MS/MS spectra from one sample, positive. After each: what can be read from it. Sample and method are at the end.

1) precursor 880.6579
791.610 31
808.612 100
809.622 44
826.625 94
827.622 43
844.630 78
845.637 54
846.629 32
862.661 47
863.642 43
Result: Losses from the precursor: 3 H2O to 826.625. RT = 2.4 min

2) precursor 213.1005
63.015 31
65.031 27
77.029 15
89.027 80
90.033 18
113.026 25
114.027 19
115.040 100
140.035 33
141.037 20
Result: Tentative composition C13H13N2O+. This scan alone may not settle the call. RT = 1.2 min

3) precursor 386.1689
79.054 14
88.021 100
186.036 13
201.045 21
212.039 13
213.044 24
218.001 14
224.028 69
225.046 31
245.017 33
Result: Unknown. RT = 2.3 min

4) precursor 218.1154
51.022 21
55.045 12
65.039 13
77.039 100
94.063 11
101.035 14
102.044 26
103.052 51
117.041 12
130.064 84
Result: Ion C13H16NO2+, likely [M+H]+ of C13H15NO2; structure open. Class: Indoles and derivatives. Confidence 0.72. RT = 0.8 min.
Annotated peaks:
  130.064 C9H8N+
  103.052 C8H7+
  77.039 C6H5+
  65.039 C5H5+
  51.022 C4H3+

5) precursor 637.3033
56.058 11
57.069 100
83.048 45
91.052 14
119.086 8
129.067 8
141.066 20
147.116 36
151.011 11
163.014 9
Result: Fragments with one fitting formula: 147.116 C11H15+, 57.069 C4H9+. RT = 2.9 min

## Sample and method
Organism or sample type: Antarctic bacteria
Acquired on: Agilent QTOF
Study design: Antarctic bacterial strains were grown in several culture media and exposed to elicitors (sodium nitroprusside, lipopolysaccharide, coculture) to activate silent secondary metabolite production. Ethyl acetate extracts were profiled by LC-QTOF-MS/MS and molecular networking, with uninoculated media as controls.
Sample metadata: medium: IMA
Title: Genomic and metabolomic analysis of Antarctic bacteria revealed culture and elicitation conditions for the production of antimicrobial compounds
Tags: Metabolome, Antarctic, Bacteria
Accession: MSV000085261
